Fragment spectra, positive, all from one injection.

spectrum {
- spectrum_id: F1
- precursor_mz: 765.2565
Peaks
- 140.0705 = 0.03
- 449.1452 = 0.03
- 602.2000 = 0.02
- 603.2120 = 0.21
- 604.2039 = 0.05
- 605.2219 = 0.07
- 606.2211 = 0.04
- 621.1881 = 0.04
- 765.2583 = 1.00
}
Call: Tentatively Eleutheroside E, COc1cc(C2OCC3C(c4cc(OC)c(OC5OC(CO)C(O)C(O)C5O)c(OC)c4)OCC23)cc(OC)c1OC1OC(CO)C(O)C(O)C1O or a related isomer (C34H46O18, [M+Na]+). Likely class: Lignan glycosides. Confidence 0.55. tR 3.7 min.
Structure candidates for C34H46O18 [M+Na]+, most likely first: Eleutheroside E, COc1cc(C2OCC3C(c4cc(OC)c(OC5OC(CO)C(O)C(O)C5O)c(OC)c4)OCC23)cc(OC)c1OC1OC(CO)C(O)C(O)C1O, p=0.55 | COc1cc(C2OCC3C(c4cc(OC)c(OC5OC(OC)C(O)C(O)C5O)c(OC)c4)OCC23)cc(OC)c1OC1OC(CO)C(O)C(O)C1O, p=0.06 | something else, p=0.39

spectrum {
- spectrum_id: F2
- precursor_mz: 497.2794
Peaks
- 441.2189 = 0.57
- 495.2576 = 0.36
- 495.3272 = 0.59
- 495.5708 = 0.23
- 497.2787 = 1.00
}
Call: Ion formula probably C28H43NaO4P+. Another ion of the same compound would help confirm this. tR 8.6 min.

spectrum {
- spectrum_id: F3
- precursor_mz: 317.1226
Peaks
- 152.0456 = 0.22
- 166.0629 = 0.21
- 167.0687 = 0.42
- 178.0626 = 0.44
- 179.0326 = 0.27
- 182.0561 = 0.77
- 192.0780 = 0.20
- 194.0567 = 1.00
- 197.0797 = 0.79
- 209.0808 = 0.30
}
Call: Ion formula C14H21O8+; adduct and structure open. A better scan would help confirm this. tR 3.2 min.

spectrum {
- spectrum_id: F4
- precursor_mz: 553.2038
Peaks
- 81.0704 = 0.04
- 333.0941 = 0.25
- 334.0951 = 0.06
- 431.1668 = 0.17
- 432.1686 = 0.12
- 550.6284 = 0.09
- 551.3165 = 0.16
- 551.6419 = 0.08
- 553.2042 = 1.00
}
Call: Ion formula probably C28H34NaO10+. A better scan would help confirm this. tR 7.4 min.

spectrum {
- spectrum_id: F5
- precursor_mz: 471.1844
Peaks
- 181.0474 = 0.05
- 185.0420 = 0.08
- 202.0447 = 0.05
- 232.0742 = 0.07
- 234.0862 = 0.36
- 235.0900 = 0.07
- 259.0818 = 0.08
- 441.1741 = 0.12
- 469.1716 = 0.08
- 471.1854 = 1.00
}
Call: Precursor loses CH2O to 441.1741. Ion C20H32NaO11+, likely [M+Na]+ of C20H32O11; structure open. Confidence 0.89. tR 3.4 min.
Structure candidates for C20H32O11 [M+Na]+, most likely first: COc1cc(OC(CO)COC2OC(CO)C(O)C(O)C2O)c(OC)cc1CCCO, p=0.28 | COc1cc(CCCO)cc(OC)c1OC(CO)COC1OC(CO)C(O)C(O)C1O (in silico), p=0.12 | something else, p=0.60

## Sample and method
Sample origin: Homo sapiens
Acquired on: maXis
Preparation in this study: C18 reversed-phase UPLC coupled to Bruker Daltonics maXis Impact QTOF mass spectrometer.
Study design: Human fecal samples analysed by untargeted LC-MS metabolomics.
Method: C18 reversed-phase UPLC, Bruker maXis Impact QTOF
Material: feces
Dataset: ONR - Human- QTOF
Tags: human, fecal
